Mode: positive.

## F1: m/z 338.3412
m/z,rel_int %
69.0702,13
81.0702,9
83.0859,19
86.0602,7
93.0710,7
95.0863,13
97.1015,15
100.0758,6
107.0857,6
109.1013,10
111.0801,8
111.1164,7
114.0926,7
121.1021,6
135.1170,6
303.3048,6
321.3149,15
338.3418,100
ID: Likely formula C22H43NO ([M+H]+, ion C22H44NO+). Likely class: Fatty Acyls. Confidence 0.93. tR 1258 s.
Fragment ions: 69.0702 = C5H9+; 81.0702 = C6H9+; 83.0859 = C6H11+; 86.0602 = C4H8NO+; 93.0710 = C7H9+; 95.0863 = C7H11+; 97.1015 = C7H13+; 100.0758 = C5H10NO+; 107.0857 = C8H11+; 109.1013 = C8H13+; 111.0801 = C7H11O+; 111.1164 = C8H15+; 114.0926 = C6H12NO+; 121.1021 = C9H13+; 135.1170 = C10H15+; 303.3048 = C22H39+ (loss of H2O + NH3); 321.3149 = C22H41O+ (loss of NH3); 338.3418 = C22H44NO+ precursor

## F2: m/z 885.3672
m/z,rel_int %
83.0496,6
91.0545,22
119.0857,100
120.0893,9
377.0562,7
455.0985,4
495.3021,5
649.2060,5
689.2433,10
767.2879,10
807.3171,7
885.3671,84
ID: Small ions: 119.0857 C9H11+, 91.0545 C7H7+. Possible markers: 91.0545 (benzyl or tropylium). tR 1069 s.

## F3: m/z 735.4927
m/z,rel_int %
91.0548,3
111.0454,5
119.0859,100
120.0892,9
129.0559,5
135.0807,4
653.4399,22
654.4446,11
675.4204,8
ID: Small ions: 119.0859 C9H11+, 111.0454 C6H7O2+. tR 1160 s.

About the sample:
The study covers: Burkholderia cenocepacia J2315, Burkholderia cenocepacia K56-2Valvano
MS platform: impact II
Preparation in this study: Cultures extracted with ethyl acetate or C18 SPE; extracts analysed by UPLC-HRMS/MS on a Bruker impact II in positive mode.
Sample metadata: extract: ethyl acetate; method: positive mode, impact II; medium: M9 minimal medium
Title: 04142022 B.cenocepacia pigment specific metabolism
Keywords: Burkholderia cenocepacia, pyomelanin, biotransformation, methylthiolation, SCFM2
